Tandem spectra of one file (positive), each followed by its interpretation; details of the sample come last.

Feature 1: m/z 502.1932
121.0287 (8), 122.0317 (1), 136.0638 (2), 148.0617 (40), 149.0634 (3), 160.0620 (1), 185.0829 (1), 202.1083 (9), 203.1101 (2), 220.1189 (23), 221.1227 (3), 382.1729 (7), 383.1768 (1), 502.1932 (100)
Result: Best ion formula, uncertain: C23H28N5O8+. It comes off at 160 s.
Annotated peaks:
502.1932 precursor
220.1189 C10H14N5O+
202.1083 C10H12N5+
148.0617 C6H6N5+
121.0287 C7H5O2+

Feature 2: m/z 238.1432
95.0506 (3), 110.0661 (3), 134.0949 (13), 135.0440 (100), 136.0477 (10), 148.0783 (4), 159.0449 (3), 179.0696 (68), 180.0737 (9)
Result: Likely formula C13H20NO3 ([M]+, ion C13H20NO3+). It comes off at 169 s.
Annotated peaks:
179.0696 C10H11O3+
135.0440 C8H7O2+
Candidates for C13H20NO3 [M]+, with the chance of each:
2-(4-methoxybenzoyl)oxyethyl-trimethylazanium, COc1ccc(C(=O)OCC[N+](C)(C)C)cc1, p=0.35
2-(2-methoxybenzoyl)oxyethyl-trimethylazanium, COc1ccccc1C(=O)OCC[N+](C)(C)C, p=0.27
none of these, p=0.38

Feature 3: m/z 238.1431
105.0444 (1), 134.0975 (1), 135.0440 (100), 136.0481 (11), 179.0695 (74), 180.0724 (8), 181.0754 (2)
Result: Likely formula C13H20NO3 ([M]+, ion C13H20NO3+). It comes off at 171 s.
Annotated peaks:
179.0695 C10H11O3+
135.0440 C8H7O2+
Candidates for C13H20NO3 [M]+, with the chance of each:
2-(4-methoxybenzoyl)oxyethyl-trimethylazanium, COc1ccc(C(=O)OCC[N+](C)(C)C)cc1, p=0.35
2-(2-methoxybenzoyl)oxyethyl-trimethylazanium, COc1ccccc1C(=O)OCC[N+](C)(C)C, p=0.27
none of these, p=0.38

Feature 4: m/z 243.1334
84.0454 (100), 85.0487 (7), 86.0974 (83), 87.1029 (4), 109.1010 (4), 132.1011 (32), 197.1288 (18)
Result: Best ion formula, uncertain: C11H19N2O4+. The call may need more than this one scan. It comes off at 176 s.

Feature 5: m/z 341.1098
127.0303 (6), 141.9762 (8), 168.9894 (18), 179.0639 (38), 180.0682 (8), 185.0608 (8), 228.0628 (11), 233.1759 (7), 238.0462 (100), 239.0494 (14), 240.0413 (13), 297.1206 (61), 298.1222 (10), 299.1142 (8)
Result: Neutral losses: CO2 to 297.1206. Candidate ion formulas, none certain: C14H21N4O2S2+ (score 0.09, explains 68%). It comes off at 177 s.

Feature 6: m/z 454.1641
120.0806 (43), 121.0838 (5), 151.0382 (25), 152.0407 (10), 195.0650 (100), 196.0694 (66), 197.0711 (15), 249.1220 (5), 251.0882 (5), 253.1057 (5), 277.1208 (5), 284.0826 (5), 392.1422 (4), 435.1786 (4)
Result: Likely formula C20H27N3O7S ([M+H]+, ion C20H28N3O7S+). A better scan would help confirm this. It comes off at 181 s.
Annotated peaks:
277.1208 C11H21N2O4S+
195.0650 C10H11O4+
151.0382 C8H7O3+
120.0806 C8H10N+
Candidates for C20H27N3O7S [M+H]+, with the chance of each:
C=CC[S+]([O-])CC(NC(=O)C(Cc1ccccc1)NC(=O)CCC(N)C(=O)O)C(=O)O (in silico), p=0.11
none of these, p=0.89

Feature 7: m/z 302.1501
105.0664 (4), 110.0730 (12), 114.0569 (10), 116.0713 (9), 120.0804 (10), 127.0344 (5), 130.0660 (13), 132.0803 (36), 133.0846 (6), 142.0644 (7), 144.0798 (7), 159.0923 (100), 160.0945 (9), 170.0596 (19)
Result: Likely trp-pro, NC(Cc1c[nH]c2ccccc12)C(=O)N1CCCC1C(=O)O or a close isomer (C16H19N3O3, [M+H]+). Class: Carboxylic acids and derivatives. It comes off at 195 s.
Annotated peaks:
170.0596 C11H8NO+
159.0923 C10H11N2+
144.0798 C10H10N+
142.0644 C10H8N+
132.0803 C9H10N+
130.0660 C9H8N+
120.0804 C8H10N+
116.0713 C5H10NO2+
105.0664 C3H9N2O2+
Candidates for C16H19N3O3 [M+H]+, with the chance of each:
trp-pro, NC(Cc1c[nH]c2ccccc12)C(=O)N1CCCC1C(=O)O, p=0.83
none of these, p=0.17

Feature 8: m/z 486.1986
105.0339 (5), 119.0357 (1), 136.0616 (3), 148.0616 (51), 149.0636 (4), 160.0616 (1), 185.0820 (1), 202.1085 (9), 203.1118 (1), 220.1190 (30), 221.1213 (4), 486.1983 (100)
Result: Best ion formula, uncertain: C23H28N5O7+. It comes off at 199 s.
Annotated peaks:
486.1983 precursor
220.1190 C10H14N5O+
202.1085 C10H12N5+
148.0616 C6H6N5+
136.0616 C5H6N5+
105.0339 C7H5O+

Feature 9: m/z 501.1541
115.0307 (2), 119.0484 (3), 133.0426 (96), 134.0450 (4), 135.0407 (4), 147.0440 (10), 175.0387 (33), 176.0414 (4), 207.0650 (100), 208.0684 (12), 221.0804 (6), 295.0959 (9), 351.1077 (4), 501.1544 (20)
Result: No annotation. It comes off at 206 s.

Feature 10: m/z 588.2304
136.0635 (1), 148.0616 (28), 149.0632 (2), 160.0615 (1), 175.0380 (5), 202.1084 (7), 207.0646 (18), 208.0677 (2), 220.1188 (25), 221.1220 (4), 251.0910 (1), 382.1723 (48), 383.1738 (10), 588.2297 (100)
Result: Best ion formula, uncertain: C27H34N5O10+. It comes off at 209 s.
Annotated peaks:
588.2297 precursor
382.1723 C16H24N5O6+
220.1188 C10H14N5O+
207.0646 C11H11O4+
202.1084 C10H12N5+
175.0380 C10H7O3+
148.0616 C6H6N5+
Candidates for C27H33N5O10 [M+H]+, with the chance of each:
COc1cc(C=CC(=O)OCC2OC(OCC(C)=CCNc3ncnc4nc[nH]c34)C(O)C(O)C2O)cc(OC)c1O (in silico), p=0.10
none of these, p=0.90

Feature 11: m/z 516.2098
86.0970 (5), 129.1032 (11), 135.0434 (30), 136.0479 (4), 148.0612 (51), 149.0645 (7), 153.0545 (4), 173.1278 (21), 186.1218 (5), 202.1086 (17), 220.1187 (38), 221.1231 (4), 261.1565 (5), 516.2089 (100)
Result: Small ions: 153.0545 C8H9O3+, 86.0970 C5H12N+. It comes off at 210 s.

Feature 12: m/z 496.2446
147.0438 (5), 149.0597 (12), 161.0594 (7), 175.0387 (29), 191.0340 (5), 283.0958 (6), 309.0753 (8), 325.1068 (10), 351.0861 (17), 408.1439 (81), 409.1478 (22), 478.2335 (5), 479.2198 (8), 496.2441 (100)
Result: Likely formula C27H33N3O6 ([M+H]+, ion C27H34N3O6+). It comes off at 217 s.
Annotated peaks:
496.2441 precursor
478.2335 C27H32N3O5+
408.1439 C23H22NO6+
351.0861 C20H15O6+
325.1068 C19H17O5+
309.0753 C18H13O5+
283.0958 C17H15O4+
191.0340 C10H7O4+
175.0387 C10H7O3+
161.0594 C10H9O2+
149.0597 C9H9O2+
147.0438 C9H7O2+
Candidates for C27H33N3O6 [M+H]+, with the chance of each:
COc1ccc2cc1Oc1cc(cc(OC)c1O)C=CC(=O)NCCCCNCCCNC(=O)C=C2, p=0.07
COc1cc2cc(OC)c1C=CC(=O)NCCCCNCCCNC(=O)C=Cc1ccc(O)c(c1)O2, p=0.04
COc1cc2ccc1Oc1cc(cc(OC)c1O)C=CC(=O)NCCCCNCCCNC(=O)C=C2 (in silico), p=0.04
none of these, p=0.85

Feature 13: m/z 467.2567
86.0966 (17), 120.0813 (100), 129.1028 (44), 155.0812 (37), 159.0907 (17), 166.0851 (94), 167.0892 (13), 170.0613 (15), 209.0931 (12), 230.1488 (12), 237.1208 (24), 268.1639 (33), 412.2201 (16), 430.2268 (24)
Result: Small ions: 155.0812 C7H11N2O2+, 120.0813 C8H10N+, 86.0966 C5H12N+. Possible markers: 120.0813 (phenylalanine immonium), 86.0966 (leucine or isoleucine immonium). It comes off at 226 s.

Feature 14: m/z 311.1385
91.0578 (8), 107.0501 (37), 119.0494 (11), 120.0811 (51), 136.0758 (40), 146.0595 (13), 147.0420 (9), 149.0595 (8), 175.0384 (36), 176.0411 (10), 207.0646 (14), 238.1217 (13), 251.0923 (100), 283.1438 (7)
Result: Best ion formula, uncertain: C18H19N2O3+. It comes off at 229 s.
Annotated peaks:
283.1438 C17H19N2O2+
238.1217 C16H16NO+
175.0384 C10H7O3+
149.0595 C9H9O2+
146.0595 C9H8NO+
136.0758 C8H10NO+
120.0811 C8H10N+
119.0494 C8H7O+
Candidates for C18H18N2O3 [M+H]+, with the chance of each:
cyclo(L-Tyr-Phe), O=C1NC(Cc2ccc(O)cc2)C(=O)NC1Cc1ccccc1, p=0.28
none of these, p=0.72

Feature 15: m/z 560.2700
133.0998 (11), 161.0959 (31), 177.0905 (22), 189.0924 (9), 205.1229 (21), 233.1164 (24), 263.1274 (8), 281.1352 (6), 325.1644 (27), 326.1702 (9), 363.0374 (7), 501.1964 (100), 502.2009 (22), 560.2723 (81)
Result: Neutral losses: C3H9N to 501.1964. It comes off at 231 s.

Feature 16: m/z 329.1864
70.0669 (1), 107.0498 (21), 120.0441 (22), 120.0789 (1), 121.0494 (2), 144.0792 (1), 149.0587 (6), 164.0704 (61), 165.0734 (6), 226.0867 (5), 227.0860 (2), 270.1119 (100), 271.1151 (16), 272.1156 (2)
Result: Likely formula C19H25N2O3 ([M]+, ion C19H25N2O3+). It comes off at 233 s.
Annotated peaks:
270.1119 C16H16NO3+
226.0867 C14H12NO2+
164.0704 C9H10NO2+
149.0587 C9H9O2+
120.0441 C7H6NO+
107.0498 C7H7O+
Candidates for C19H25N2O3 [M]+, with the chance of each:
C[N+](C)(C)CCOC(=O)c1ccc(NCc2ccccc2O)cc1 (in silico), p=0.21
none of these, p=0.79

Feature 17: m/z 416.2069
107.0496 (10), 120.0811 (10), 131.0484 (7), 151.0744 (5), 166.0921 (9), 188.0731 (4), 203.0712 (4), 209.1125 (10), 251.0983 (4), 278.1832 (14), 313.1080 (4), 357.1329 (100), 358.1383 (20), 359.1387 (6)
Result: Neutral losses: C3H9N to 357.1329. Small ions: 120.0811 C8H10N+, 107.0496 C7H7O+. It comes off at 237 s.

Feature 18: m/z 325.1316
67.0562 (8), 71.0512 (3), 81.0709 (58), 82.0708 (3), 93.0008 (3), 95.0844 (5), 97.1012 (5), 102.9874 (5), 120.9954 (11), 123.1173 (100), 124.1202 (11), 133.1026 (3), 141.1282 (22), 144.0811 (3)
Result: Small ions: 123.1173 C9H15+, 97.1012 C7H13+. It comes off at 238 s.

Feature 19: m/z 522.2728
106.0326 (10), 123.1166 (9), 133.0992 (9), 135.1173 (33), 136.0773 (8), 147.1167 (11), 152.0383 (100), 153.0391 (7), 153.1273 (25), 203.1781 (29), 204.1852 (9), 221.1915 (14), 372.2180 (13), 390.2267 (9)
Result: Small ions: 153.1273 C10H17O+, 147.1167 C11H15+, 135.1173 C10H15+, 123.1166 C9H15+. It comes off at 241 s.

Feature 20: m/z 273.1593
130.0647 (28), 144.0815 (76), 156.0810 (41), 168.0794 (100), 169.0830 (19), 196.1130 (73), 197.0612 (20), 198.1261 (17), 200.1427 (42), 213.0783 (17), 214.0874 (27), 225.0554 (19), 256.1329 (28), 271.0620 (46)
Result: Neutral losses: NH3 to 256.1329. Small ions: 156.0810 C11H10N+, 130.0647 C9H8N+. Possible markers: 130.0647 (indole methylene). It comes off at 243 s.

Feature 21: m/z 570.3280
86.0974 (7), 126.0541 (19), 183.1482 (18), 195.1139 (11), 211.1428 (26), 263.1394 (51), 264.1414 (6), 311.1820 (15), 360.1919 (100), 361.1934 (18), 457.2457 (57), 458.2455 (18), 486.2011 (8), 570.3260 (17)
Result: Likely formula C30H43N5O6 ([M+H]+, ion C30H44N5O6+). Class: Polypeptides. It comes off at 244 s.
Annotated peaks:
570.3260 precursor
360.1919 C19H26N3O4+
263.1394 C14H19N2O3+
211.1428 C9H17N5O+•
183.1482 C10H19N2O+
126.0541 C6H8NO2+
Candidates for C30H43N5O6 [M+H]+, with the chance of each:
CC(C)CC(N)C(=O)N1CCCC1C(=O)N1CCCC1C(=O)N1CCCC1C(=O)NC(Cc1ccccc1)C(=O)O, p=0.30
CCC(C)C(N)C(=O)N1CCCC1C(=O)N1CCCC1C(=O)N1CCCC1C(=O)NC(Cc1ccccc1)C(=O)O (in silico), p=0.07
none of these, p=0.63

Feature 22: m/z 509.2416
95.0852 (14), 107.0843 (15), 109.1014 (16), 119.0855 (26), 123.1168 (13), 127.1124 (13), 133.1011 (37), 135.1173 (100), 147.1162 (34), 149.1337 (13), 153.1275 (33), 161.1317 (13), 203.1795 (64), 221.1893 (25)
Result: Small ions: 161.1317 C12H17+, 153.1275 C10H17O+, 147.1162 C11H15+, 135.1173 C10H15+, 133.1011 C10H13+, 123.1168 C9H15+, 119.0855 C9H11+, 109.1014 C8H13+, 95.0852 C7H11+. It comes off at 262 s.

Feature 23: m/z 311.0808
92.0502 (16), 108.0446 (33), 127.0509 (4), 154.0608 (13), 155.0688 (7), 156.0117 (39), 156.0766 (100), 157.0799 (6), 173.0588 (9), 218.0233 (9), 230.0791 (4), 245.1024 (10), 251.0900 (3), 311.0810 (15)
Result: [M+H]+ of C12H14N4O4S, probably Sulfadimethoxine, COc1cc(NS(=O)(=O)c2ccc(N)cc2)nc(OC)n1. It comes off at 263 s.
Annotated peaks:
311.0810 precursor
245.1024 C12H13N4O2+
218.0233 C6H8N3O4S+
156.0766 C6H10N3O2+
156.0117 C6H6NO2S+
154.0608 C6H8N3O2+
108.0446 C6H6NO+
92.0502 C6H6N+
Candidates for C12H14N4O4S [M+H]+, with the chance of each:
Sulfadimethoxine, COc1cc(NS(=O)(=O)c2ccc(N)cc2)nc(OC)n1, p=0.79
sulphamoprine, COc1cc(OC)nc(NS(=O)(=O)c2ccc(N)cc2)n1, p=0.09
Sulfadoxine, COc1ncnc(NS(=O)(=O)c2ccc(N)cc2)c1OC, p=0.05
none of these, p=0.07

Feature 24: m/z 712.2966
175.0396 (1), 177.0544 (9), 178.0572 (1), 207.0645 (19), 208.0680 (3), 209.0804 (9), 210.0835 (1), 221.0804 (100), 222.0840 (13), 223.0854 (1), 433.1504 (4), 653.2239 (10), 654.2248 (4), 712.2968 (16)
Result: Best ion formula, uncertain: C37H46NO13+. It comes off at 273 s.
Annotated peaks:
712.2968 precursor
653.2239 C34H37O13+
221.0804 C12H13O4+
209.0804 C11H13O4+
207.0645 C11H11O4+
177.0544 C10H9O3+

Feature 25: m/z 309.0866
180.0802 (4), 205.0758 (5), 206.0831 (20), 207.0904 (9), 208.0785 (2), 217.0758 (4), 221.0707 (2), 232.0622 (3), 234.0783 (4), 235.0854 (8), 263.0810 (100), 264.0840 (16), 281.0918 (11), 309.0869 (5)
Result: [M+H]+ of C17H12N2O4, probably Flazin, O=C(O)c1cc2c([nH]c3ccccc32)c(-c2ccc(CO)o2)n1. Class: Harmala alkaloids. It comes off at 274 s.
Annotated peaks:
309.0869 precursor
281.0918 C16H13N2O3+
263.0810 C16H11N2O2+
235.0854 C15H11N2O+
206.0831 C14H10N2+•
205.0758 C14H9N2+
Candidates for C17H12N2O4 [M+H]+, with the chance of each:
Flazin, O=C(O)c1cc2c([nH]c3ccccc32)c(-c2ccc(CO)o2)n1, p=0.81
none of these, p=0.19

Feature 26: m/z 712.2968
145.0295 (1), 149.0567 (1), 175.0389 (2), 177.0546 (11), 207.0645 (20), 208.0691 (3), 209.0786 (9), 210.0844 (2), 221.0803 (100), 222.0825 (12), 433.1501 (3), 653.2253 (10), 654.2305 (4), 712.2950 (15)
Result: Best ion formula, uncertain: C37H46NO13+. It comes off at 274 s.
Annotated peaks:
712.2950 precursor
221.0803 C12H13O4+
207.0645 C11H11O4+
177.0546 C10H9O3+

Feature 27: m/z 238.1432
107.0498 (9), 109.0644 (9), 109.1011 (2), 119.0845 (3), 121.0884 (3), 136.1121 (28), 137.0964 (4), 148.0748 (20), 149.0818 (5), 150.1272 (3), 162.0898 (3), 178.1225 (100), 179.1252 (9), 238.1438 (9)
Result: Likely formula C13H19NO3 ([M+H]+, ion C13H20NO3+). It comes off at 325 s.
Annotated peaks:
238.1438 precursor
178.1225 C11H16NO+
148.0748 C9H10NO+
137.0964 C9H13O+
136.1121 C9H14N+
109.0644 C7H9O+
107.0498 C7H7O+

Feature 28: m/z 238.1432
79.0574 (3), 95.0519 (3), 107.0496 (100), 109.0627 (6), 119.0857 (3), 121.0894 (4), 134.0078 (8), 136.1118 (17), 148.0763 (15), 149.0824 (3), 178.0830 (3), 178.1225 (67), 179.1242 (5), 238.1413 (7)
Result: Likely formula C13H19NO3 ([M+H]+, ion C13H20NO3+). It comes off at 327 s.
Annotated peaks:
238.1413 precursor
178.1225 C11H16NO+
148.0763 C9H10NO+
136.1118 C9H14N+
107.0496 C7H7O+

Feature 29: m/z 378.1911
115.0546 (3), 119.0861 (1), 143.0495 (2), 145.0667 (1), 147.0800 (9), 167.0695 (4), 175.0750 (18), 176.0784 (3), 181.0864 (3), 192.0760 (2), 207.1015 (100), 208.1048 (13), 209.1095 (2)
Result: Likely formula C20H24O6 ([M+NH4]+, ion C20H28NO6+). It comes off at 341 s.
Annotated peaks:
207.1015 C12H15O3+
175.0750 C11H11O2+
167.0695 C9H11O3+
147.0800 C10H11O+
Candidates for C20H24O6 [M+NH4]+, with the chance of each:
COc1cc(C2CC(C)c3cc(OC)c(O)c(OC)c32)cc(OC)c1O, p=0.18
COc1cc(C=CC(C)c2cc(OC)c(O)c(OC)c2)cc(OC)c1O, p=0.09
COc1cc(C2CCCc3cc(OC)c(O)c(OC)c32)cc(OC)c1O (in silico), p=0.03
none of these, p=0.70

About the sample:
Source given for the study: food metagenome
Mass spectrometer: maXis
Extract: ethanol
Method: dilution 1x
Project: GFOP - Food - Plate16 fruit/veg
Keywords: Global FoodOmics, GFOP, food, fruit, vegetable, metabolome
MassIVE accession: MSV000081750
